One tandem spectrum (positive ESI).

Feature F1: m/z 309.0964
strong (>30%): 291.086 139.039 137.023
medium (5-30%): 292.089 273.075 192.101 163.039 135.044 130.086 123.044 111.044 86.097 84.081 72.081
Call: Neutral losses: H2O to 291.086, 2 H2O to 273.075. Small ions: 86.097 C5H12N+, 84.081 C5H10N+, 72.081 C4H10N+. Formula candidates: C9H18N4O6P+ (score 0.12, explains 93%). Observed at 1.1 min.

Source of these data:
Sample origin: Homo sapiens
Acquired on: Q Exactive
Study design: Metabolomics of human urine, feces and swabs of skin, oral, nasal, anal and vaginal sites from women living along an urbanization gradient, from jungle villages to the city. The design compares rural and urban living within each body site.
Clinical group: healthy
Material: feces
Extract: ethanol-water (9:1)
Method: C18 positive ESI, Q Exactive
Data set: Amerindians UrbanizationGradient
MassIVE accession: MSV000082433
